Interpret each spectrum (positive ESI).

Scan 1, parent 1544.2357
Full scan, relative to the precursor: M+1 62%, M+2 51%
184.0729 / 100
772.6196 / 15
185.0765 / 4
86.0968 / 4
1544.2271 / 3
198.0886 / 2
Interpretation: Likely the lipid PC O-36:2 (C44H86NO7P, [2M+H]+). Another ion of the same compound would help confirm this. Confidence 0.89. RT = 685 s CE 25.
Peak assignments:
m/z 1544.2271 C88H173N2O14P2+ precursor
m/z 184.0729 C5H15NO4P+

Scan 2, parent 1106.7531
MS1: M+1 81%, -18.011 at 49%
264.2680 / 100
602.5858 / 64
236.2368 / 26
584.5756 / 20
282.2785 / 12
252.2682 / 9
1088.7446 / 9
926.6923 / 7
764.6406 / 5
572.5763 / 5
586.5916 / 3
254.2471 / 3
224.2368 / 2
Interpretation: Likely formula C58H107NO18 ([M+H]+, ion C58H108NO18+). Confidence 0.98. RT = 681 s CE 25.
Candidates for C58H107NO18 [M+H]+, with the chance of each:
CCCCCCCCC=CCCCCCCCCCCCC(=O)NC(COC1OC(CO)C(OC2OC(CO)C(OC3OC(CO)C(O)C(O)C3O)C(O)C2O)C(O)C1O)C(O)C=CCCCCCCCCCCCCC, p=18%
iGb3Cer d18:1/22:1, CCCCCCCCC=CCCCCCCCCCCCC(=O)NC(COC1OC(CO)C(OC2OC(CO)C(O)C(OC3OC(CO)C(O)C(O)C3O)C2O)C(O)C1O)C(O)C=CCCCCCCCCCCCCC, p=7%
CCCCCCCCC=CCCCCCCCCCCCCCC(=O)NC(COC1OC(CO)C(OC2OC(CO)C(OC3OC(CO)C(O)C(O)C3O)C(O)C2O)C(O)C1O)C(O)C=CCCCCCCCCCCC (in silico), p=3%
something else, p=72%
Peak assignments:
m/z 1088.7446 C58H106NO17+ (H2O lost)
m/z 926.6923 C52H96NO12+
m/z 764.6406 C46H86NO7+
m/z 282.2785 C18H36NO+
m/z 264.2680 C18H34N+
m/z 252.2682 C17H34N+
m/z 236.2368 C16H30N+

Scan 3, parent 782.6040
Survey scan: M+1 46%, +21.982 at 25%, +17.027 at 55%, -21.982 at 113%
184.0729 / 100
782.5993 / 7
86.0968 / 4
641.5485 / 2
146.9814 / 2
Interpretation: Tentative composition C45H85NO7P+. RT = 687 s CE 25.
Peak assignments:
m/z 782.5993 C45H85NO7P+ precursor
m/z 184.0729 C5H15NO4P+
m/z 86.0968 C5H12N+

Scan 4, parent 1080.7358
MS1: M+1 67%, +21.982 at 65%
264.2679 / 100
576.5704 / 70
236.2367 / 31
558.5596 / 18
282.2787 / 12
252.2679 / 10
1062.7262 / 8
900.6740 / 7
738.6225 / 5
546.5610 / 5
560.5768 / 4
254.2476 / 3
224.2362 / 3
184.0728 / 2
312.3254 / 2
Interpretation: Likely formula C56H105NO18 ([M+H]+, ion C56H106NO18+). Confidence 0.98. RT = 684 s CE 25.
Candidates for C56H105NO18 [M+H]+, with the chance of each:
iGb3Cer d18:1/20:0, CCCCCCCCCCCCCC=CC(O)C(COC1OC(CO)C(OC2OC(CO)C(O)C(OC3OC(CO)C(O)C(O)C3O)C2O)C(O)C1O)NC(=O)CCCCCCCCCCCCCCCCCCC, p=7%
CCCCCCCCCCCCCC=CC(O)C(COC1OC(CO)C(OC2OC(CO)C(OC3OC(CO)C(O)C(O)C3O)C(O)C2O)C(O)C1O)NC(=O)CCCCCCCCCCCCCCCCCCC, p=6%
CCCCCCCCCCCC=CC(O)C(COC1OC(CO)C(OC2OC(CO)C(OC3OC(CO)C(O)C(O)C3O)C(O)C2O)C(O)C1O)NC(=O)CCCCCCCCCCCCCCCCCCCCC, p=5%
something else, p=82%
Peak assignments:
m/z 738.6225 C44H84NO7+
m/z 282.2787 C18H36NO+
m/z 264.2679 C18H34N+
m/z 252.2679 C17H34N+
m/z 236.2367 C16H30N+

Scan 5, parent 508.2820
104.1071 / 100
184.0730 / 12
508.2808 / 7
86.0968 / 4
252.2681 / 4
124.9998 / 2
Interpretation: Tentative formulas, best first: C27H43NO6P+ (score 0.16, explains 100%). Low-mass fragments fit 104.1071 C5H14NO+. Possible markers: 104.1071 (choline). RT = 672 s CE 25.

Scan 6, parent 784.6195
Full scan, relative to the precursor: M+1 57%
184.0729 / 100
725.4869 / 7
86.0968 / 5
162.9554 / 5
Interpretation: Ion formula C45H87NO7P+; adduct and structure open. A better scan would help confirm this. Confidence 0.92. RT = 677 s CE 25.
Peak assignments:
m/z 184.0729 C5H15NO4P+
m/z 86.0968 C5H12N+

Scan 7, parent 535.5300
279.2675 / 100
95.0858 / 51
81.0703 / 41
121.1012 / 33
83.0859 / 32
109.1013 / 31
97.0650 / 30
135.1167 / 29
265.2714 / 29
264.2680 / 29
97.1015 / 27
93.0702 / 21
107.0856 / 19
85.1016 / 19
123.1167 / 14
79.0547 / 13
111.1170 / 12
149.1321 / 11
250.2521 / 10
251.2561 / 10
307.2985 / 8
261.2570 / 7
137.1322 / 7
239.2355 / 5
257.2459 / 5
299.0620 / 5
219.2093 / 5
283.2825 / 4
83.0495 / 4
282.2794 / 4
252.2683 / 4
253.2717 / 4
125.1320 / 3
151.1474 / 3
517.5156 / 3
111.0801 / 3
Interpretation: Tentative formulas, best first: C33H67N4O+ (score 0.16, explains 88%). Low-mass fragments fit 149.1321 C11H17+, 137.1322 C10H17+, 135.1167 C10H15+, 123.1167 C9H15+, 121.1012 C9H13+, 111.1170 C8H15+, 109.1013 C8H13+, 107.0856 C8H11+, 97.1015 C7H13+, 97.0650 C6H9O+, 95.0858 C7H11+, 93.0702 C7H9+, 85.1016 C6H13+, 83.0859 C6H11+, 81.0703 C6H9+, 79.0547 C6H7+. The spectrum may be mixed. RT = 684 s CE 25.

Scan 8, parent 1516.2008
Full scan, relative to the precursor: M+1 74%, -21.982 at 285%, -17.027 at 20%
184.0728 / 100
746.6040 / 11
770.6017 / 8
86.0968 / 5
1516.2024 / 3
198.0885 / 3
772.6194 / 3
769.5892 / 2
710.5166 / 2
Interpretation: Tentative composition C86H169N2O14P2+. RT = 679 s CE 25.
Peak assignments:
m/z 1516.2024 C86H169N2O14P2+ precursor
m/z 184.0728 C5H15NO4P+
m/z 86.0968 C5H12N+

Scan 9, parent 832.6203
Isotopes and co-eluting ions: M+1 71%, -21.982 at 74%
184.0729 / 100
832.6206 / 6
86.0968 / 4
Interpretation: Tentative composition C47H88NNaO7P+. Another ion of the same compound would help confirm this. Confidence 0.76. RT = 681 s CE 25.
Peak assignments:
m/z 832.6206 C47H88NNaO7P+ precursor
m/z 86.0968 C5H12N+

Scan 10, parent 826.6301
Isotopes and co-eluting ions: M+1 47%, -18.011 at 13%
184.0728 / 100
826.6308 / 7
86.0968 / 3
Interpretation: Tentative composition C47H89NO8P+. RT = 683 s CE 25.
Peak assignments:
m/z 826.6308 C47H89NO8P+ precursor
m/z 184.0728 C5H15NO4P+

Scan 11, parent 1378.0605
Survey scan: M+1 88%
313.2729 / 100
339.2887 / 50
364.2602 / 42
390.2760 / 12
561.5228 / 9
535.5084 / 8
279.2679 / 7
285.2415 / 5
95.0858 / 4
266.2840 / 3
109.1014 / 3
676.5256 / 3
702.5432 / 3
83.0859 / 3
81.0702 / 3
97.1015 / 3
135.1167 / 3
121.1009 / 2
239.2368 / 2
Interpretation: Tentative composition C74H152N2NaO14P2+. Another ion of the same compound would help confirm this. Confidence 0.61. RT = 685 s CE 25.
Peak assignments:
m/z 339.2887 C21H39O3+
m/z 279.2679 C19H35O+
m/z 95.0858 C7H11+

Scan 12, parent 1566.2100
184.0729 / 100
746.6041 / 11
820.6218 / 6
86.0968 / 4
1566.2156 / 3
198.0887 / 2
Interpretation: Lipid PC O-36:2 (C44H86NO7P, [2M+Na]+); chains and positions are not fixed. Another ion of the same compound would help confirm this. Confidence 0.90. RT = 676 s CE 25.
Peak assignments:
m/z 1566.2156 C88H172N2NaO14P2+ precursor
m/z 86.0968 C5H12N+

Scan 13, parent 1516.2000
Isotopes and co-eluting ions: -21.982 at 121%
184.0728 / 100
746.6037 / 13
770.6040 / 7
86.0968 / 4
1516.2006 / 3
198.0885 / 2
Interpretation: Tentative composition C86H169N2O14P2+. RT = 672 s CE 25.
Peak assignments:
m/z 1516.2006 C86H169N2O14P2+ precursor
m/z 184.0728 C5H15NO4P+

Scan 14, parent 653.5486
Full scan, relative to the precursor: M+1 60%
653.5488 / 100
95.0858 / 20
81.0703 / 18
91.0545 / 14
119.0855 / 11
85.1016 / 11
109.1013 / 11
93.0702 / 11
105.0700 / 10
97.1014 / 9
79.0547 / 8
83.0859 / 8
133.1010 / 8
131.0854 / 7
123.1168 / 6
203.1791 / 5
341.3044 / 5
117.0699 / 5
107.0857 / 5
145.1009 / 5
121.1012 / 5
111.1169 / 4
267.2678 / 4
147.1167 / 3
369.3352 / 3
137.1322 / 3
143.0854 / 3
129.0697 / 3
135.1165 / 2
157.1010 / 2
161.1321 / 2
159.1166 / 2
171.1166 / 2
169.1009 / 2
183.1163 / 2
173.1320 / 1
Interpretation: Tentative composition C43H73O4+. Confidence 0.88. RT = 682 s CE 25.
Peak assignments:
m/z 653.5488 C43H73O4+ precursor
m/z 341.3044 C21H41O3+
m/z 267.2678 C18H35O+
m/z 203.1791 C15H23+
m/z 183.1163 C14H15+
m/z 173.1320 C13H17+
m/z 171.1166 C13H15+
m/z 169.1009 C13H13+
m/z 161.1321 C12H17+
m/z 159.1166 C12H15+
m/z 157.1010 C12H13+
m/z 147.1167 C11H15+
m/z 145.1009 C11H13+
m/z 143.0854 C11H11+
m/z 137.1322 C10H17+
m/z 135.1165 C10H15+
m/z 133.1010 C10H13+
m/z 131.0854 C10H11+
m/z 129.0697 C10H9+
m/z 123.1168 C9H15+
m/z 121.1012 C9H13+
m/z 119.0855 C9H11+
m/z 117.0699 C9H9+
m/z 111.1169 C8H15+
m/z 109.1013 C8H13+
m/z 107.0857 C8H11+
m/z 105.0700 C8H9+
m/z 97.1014 C7H13+
m/z 95.0858 C7H11+
m/z 93.0702 C7H9+
m/z 91.0545 C7H7+
m/z 85.1016 C6H13+
m/z 83.0859 C6H11+
m/z 81.0703 C6H9+
m/z 79.0547 C6H7+

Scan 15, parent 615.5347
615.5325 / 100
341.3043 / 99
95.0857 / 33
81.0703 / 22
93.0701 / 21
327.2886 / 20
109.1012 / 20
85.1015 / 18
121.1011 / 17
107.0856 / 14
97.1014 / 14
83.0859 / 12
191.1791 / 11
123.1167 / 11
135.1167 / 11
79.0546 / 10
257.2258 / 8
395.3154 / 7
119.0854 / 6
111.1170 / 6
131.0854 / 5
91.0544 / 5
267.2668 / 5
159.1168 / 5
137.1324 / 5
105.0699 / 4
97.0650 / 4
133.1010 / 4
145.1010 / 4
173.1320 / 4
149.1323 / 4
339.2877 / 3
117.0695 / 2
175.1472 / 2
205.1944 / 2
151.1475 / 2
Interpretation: Tentative composition C40H71O4+. Confidence 0.87. RT = 679 s CE 25.
Peak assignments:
m/z 615.5325 C40H71O4+ precursor
m/z 395.3154 C24H43O4+
m/z 341.3043 C21H41O3+
m/z 327.2886 C20H39O3+
m/z 257.2258 C19H29+
m/z 191.1791 C14H23+
m/z 159.1168 C12H15+
m/z 137.1324 C10H17+
m/z 135.1167 C10H15+
m/z 133.1010 C10H13+
m/z 131.0854 C10H11+
m/z 123.1167 C9H15+
m/z 121.1011 C9H13+
m/z 119.0854 C9H11+
m/z 111.1170 C8H15+
m/z 109.1012 C8H13+
m/z 107.0856 C8H11+
m/z 105.0699 C8H9+
m/z 97.1014 C7H13+
m/z 97.0650 C6H9O+
m/z 95.0857 C7H11+
m/z 93.0701 C7H9+
m/z 91.0544 C7H7+
m/z 85.1015 C6H13+
m/z 83.0859 C6H11+
m/z 81.0703 C6H9+
m/z 79.0546 C6H7+

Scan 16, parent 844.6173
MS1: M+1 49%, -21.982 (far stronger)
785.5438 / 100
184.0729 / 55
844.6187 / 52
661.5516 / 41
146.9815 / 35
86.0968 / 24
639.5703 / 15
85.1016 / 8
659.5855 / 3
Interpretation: Likely formula C48H88NO7P ([M+Na]+, ion C48H88NNaO7P+). Confidence 0.81. RT = 685 s CE 25.
Peak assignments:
m/z 844.6187 C48H88NNaO7P+ precursor
m/z 785.5438 C45H79NaO7P+ (C3H9N lost)
m/z 146.9815 C2H5NaO4P+
m/z 86.0968 C5H12N+
m/z 85.1016 C6H13+

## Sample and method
Organism: Homo sapiens
Mass spectrometer: ABI Sciex 6600 TripleTOF
This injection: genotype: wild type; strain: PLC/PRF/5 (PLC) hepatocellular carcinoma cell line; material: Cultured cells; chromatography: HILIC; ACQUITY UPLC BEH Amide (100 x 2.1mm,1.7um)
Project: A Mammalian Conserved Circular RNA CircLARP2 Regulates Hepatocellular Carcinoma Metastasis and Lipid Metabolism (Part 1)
